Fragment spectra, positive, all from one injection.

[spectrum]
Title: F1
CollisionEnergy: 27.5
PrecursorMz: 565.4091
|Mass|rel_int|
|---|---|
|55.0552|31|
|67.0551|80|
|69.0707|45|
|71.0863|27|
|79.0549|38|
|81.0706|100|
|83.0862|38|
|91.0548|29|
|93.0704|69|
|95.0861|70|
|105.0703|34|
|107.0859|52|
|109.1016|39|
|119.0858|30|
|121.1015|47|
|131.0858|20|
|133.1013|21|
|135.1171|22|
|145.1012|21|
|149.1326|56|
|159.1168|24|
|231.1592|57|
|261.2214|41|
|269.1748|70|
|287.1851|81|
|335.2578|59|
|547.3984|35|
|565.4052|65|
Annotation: Precursor loses H2O to 547.3984. Fragments with one fitting formula: 149.1326 C11H17+, 107.0859 C8H11+, 95.0861 C7H11+, 93.0704 C7H9+, 81.0706 C6H9+.

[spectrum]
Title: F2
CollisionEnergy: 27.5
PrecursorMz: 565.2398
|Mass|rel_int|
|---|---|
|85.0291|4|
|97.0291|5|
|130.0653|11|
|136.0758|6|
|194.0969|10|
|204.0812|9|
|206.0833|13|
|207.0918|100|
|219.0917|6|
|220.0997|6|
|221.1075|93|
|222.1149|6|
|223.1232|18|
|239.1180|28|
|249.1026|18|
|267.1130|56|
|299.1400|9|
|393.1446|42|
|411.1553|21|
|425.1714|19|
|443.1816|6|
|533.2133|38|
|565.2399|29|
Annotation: Precursor loses CH4O to 533.2133. Fragments with one fitting formula: 136.0758 C8H10NO+, 130.0653 C9H8N+, 97.0291 C5H5O2+.

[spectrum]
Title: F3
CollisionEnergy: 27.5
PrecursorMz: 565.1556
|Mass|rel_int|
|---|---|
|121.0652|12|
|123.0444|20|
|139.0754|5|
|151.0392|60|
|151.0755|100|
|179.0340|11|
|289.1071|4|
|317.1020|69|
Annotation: Peaks explained: 317.1020 C17H17O6+, 151.0755 C9H11O2+. Tentatively COc1ccc(C2COc3cc(OC4OC(COC(=O)CC(=O)O)C(O)C(O)C4O)cc(O)c3C2=O)c(OC)c1 or a related isomer (C26H28O14, [M+H]+). Likely class: Isoflavonoids.
Possible structures for C26H28O14 [M+H]+ (probability): COc1ccc(C2COc3cc(OC4OC(COC(=O)CC(=O)O)C(O)C(O)C4O)cc(O)c3C2=O)c(OC)c1 (56%); not listed (44%)

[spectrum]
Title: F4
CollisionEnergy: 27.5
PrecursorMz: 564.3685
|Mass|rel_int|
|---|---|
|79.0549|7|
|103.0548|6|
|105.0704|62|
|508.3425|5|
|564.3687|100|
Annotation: Assigned ions: 105.0704 C8H9+, 103.0548 C8H7+, 79.0549 C6H7+. Tentative composition C35H50NO5+.

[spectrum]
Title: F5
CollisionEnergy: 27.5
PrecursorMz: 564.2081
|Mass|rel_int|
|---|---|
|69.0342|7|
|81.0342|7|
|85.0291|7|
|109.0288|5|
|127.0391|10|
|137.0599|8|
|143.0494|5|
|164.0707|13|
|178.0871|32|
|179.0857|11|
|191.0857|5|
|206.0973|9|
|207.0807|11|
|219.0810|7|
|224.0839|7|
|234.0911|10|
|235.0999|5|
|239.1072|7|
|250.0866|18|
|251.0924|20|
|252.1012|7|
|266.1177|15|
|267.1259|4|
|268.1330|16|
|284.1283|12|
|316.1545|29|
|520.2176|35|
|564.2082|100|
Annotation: Precursor loses CO2 to 520.2176. Fragments: 520.2176 C26H34NO10+, 316.1545 C18H22NO4+, 178.0871 C10H12NO2+. Tentative composition C27H34NO12+.

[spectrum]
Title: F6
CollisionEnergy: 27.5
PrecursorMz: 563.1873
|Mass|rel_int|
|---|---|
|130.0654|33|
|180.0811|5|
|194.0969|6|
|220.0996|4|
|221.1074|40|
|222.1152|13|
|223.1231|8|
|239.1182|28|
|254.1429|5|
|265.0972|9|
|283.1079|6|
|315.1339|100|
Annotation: Formula candidates: C26H31N2O12+ 0.58. Under C26H31N2O12+: assigned ions: 315.1339 C17H19N2O4+, 221.1074 C15H13N2+.

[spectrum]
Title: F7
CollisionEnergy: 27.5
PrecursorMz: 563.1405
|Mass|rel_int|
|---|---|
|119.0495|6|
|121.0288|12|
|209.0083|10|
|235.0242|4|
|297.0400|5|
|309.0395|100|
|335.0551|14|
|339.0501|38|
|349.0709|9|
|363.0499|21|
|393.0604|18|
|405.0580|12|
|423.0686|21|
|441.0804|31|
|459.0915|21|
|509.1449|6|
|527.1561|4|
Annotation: Assigned ions: 459.0915 C22H19O11+, 441.0804 C22H17O10+, 339.0501 C18H11O7+, 309.0395 C17H9O6+. Tentative composition C26H27O14+.

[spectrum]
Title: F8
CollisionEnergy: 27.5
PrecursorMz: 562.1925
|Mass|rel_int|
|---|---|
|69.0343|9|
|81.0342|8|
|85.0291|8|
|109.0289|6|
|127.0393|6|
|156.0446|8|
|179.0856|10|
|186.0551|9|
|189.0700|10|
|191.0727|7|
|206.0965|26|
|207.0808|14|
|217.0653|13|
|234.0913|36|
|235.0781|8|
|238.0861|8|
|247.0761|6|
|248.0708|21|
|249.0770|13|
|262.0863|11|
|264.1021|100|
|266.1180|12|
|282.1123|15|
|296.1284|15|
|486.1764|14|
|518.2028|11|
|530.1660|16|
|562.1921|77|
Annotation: Precursor loses CH4O to 530.1660, CO2 to 518.2028. Fragment formulas: 264.1021 C17H14NO2+, 234.0913 C16H12NO+. Tentative composition C27H32NO12+.

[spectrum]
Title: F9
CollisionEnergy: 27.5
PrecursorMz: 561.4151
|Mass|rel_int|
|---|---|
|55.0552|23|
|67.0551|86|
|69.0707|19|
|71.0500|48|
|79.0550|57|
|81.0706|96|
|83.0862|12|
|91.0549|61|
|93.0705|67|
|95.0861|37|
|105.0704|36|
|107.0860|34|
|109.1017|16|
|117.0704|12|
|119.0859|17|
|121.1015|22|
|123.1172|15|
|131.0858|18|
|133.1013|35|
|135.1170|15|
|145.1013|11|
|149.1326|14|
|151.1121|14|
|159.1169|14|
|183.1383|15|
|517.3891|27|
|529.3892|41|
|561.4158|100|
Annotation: Precursor loses CH4O to 529.3892. Fragments: 81.0706 C6H9+, 67.0551 C5H7+. Tentative composition C34H57O6+.

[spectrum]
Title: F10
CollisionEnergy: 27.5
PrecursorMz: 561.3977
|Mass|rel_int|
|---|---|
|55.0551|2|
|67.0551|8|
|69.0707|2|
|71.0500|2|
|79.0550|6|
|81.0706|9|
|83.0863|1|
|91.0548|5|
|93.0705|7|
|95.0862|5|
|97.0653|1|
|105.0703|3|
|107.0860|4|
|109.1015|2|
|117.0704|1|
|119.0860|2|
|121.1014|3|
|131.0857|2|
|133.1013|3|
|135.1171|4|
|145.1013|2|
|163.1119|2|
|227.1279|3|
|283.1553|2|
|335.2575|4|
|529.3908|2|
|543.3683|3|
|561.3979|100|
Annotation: Fragments with one fitting formula: 95.0862 C7H11+, 93.0705 C7H9+, 91.0548 C7H7+, 81.0706 C6H9+, 79.0550 C6H7+. Often a marker: 91.0548 (benzyl or tropylium); isomers are possible.

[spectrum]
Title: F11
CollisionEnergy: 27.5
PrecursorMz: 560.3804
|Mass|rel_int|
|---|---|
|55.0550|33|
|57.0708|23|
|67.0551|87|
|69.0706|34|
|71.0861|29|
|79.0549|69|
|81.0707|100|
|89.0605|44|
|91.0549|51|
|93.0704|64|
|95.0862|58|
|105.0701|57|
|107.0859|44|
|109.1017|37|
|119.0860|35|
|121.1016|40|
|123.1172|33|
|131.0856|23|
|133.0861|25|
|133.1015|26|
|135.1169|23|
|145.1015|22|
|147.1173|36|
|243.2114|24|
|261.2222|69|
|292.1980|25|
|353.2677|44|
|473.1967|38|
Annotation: Tentative composition C29H54NO9+. The call may need more than this one scan.
Possible structures for C29H50O9 [M+NH4]+ (probability): CCCCCCCCCc1ccc(OCCOCCOCCOCCOCCOCCOCC(=O)O)cc1 (12%); CCC(C)CCC(CC)c1ccc(OCCOCCOCCOCCOCCOCCOCC(=O)O)cc1 (4%); not listed (84%)

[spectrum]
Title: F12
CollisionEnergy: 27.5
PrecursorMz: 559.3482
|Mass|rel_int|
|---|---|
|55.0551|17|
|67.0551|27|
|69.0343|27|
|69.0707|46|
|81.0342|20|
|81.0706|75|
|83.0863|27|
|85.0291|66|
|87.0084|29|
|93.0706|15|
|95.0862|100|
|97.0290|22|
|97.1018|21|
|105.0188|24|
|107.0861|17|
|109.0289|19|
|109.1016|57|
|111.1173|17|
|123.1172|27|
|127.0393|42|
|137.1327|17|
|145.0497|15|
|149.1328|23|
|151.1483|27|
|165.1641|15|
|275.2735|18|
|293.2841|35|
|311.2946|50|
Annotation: Formula candidates: C29H51O10+ 0.69. The first would be C29H50O10 as [M+H]+. Under C29H51O10+: fragments: 311.2946 C20H39O2+, 109.1016 C8H13+, 95.0862 C7H11+, 85.0291 C4H5O2+, 81.0706 C6H9+, 69.0707 C5H9+.

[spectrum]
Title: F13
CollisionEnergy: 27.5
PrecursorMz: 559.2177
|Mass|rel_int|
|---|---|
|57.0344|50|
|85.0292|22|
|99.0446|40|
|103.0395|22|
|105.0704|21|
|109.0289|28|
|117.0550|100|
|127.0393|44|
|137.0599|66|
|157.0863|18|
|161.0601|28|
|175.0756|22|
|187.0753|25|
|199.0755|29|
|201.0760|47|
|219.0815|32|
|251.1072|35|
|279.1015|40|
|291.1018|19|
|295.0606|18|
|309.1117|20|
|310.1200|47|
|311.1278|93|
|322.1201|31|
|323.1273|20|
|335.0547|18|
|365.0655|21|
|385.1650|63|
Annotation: Fragment formulas: 385.1650 C22H25O6+, 311.1278 C19H19O4+, 201.0760 C9H13O5+, 137.0599 C8H9O2+, 117.0550 C5H9O3+, 57.0344 C3H5O+. Tentative composition C29H35O11+.

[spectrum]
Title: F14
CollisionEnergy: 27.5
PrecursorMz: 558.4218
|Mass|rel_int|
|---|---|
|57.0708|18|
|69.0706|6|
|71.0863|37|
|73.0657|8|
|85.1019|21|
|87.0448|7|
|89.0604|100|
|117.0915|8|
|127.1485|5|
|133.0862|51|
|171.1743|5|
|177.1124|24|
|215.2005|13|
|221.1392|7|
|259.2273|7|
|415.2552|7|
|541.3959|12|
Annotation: Precursor loses NH3 to 541.3959. Assigned ions: 133.0862 C6H13O3+, 89.0604 C4H9O2+, 71.0863 C5H11+. [M+NH4]+ of C27H56O10; best candidate, uncertain: CCCCCCCCCOCCOCCOCCOCCOCCOCCOCCOCCOCCO.
Possible structures for C27H56O10 [M+NH4]+ (probability): CCCCCCCCCOCCOCCOCCOCCOCCOCCOCCOCCOCCO (52%); not listed (48%)

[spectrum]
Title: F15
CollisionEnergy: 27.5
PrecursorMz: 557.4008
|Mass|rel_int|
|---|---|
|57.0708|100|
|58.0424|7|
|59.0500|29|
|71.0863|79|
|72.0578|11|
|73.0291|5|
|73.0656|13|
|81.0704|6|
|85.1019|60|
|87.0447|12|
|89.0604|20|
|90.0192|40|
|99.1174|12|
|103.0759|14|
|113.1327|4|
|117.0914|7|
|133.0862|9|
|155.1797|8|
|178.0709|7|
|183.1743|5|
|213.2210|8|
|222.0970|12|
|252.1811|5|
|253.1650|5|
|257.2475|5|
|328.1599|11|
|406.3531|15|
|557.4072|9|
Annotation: Fragments with one fitting formula: 103.0759 C5H11O2+, 99.1174 C7H15+, 89.0604 C4H9O2+, 87.0447 C4H7O2+, 85.1019 C6H13+. Often a marker: 89.0604 (polyethylene glycol unit); isomers are possible.

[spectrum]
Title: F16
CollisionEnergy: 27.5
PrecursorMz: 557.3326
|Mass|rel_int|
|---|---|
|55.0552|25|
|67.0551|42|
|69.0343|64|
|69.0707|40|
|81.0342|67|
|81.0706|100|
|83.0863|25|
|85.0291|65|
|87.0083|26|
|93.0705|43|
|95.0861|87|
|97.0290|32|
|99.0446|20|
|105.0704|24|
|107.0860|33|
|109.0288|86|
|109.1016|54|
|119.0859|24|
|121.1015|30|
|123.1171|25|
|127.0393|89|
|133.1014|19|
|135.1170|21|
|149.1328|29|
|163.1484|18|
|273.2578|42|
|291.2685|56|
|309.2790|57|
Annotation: Peaks explained: 127.0393 C6H7O3+, 81.0706 C6H9+. C29H49O10+; most likely C29H48O10 as [M+H]+. No structure assigned.

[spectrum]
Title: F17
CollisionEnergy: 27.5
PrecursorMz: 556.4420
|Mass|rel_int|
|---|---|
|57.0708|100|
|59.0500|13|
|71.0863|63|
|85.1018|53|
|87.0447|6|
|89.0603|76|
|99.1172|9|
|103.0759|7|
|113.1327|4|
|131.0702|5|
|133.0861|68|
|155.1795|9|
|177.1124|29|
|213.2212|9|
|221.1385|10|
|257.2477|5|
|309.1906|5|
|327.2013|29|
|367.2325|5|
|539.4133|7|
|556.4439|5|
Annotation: Fragment formulas: 327.2013 C14H31O8+, 133.0861 C6H13O3+, 89.0603 C4H9O2+, 85.1018 C6H13+, 71.0863 C5H11+, 57.0708 C4H9+. Likely Octaethylene glycol monododecyl ether, CCCCCCCCCCCCOCCOCCOCCOCCOCCOCCOCCOCCO or a close isomer (C28H58O9, [M+NH4]+). Likely class: Organooxygen compounds.
Possible structures for C28H58O9 [M+NH4]+ (probability): Octaethylene glycol monododecyl ether, CCCCCCCCCCCCOCCOCCOCCOCCOCCOCCOCCOCCO (72%); not listed (28%)

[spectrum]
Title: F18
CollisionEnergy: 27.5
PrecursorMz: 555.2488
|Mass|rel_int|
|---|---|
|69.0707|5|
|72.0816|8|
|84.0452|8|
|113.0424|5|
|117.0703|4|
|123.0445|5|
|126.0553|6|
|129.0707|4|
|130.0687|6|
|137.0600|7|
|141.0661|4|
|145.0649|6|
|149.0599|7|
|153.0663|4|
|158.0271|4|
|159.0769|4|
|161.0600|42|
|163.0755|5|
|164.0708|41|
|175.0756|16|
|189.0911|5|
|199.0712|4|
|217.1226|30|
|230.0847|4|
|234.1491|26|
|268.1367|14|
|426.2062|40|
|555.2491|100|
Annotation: Precursor loses C5H7NO3 to 426.2062. Fragments with one fitting formula: 159.0769 C6H11N2O3+, 153.0663 C7H9N2O2+, 141.0661 C6H9N2O2+, 126.0553 C6H8NO2+, 123.0445 C7H7O2+.

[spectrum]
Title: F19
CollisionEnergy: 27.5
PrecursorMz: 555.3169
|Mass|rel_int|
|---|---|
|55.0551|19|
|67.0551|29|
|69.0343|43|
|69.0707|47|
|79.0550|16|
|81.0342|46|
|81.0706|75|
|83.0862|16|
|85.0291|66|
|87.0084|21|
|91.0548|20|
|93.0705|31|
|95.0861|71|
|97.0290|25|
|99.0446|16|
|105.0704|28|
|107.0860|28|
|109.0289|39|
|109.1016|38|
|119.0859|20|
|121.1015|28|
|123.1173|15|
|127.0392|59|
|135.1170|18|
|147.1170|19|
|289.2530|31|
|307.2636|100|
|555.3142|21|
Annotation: Peaks explained: 307.2636 C20H35O2+, 95.0861 C7H11+, 81.0706 C6H9+. C29H47O10+; most likely C29H46O10 as [M+H]+. No structure assigned. Likely class: Prenol lipids.

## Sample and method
Study organism: Erythrina variegata
Instrument: Q Exactive
Dataset: Reference metabolome of Erythrina variegata, several tissues, redundant spectra removed
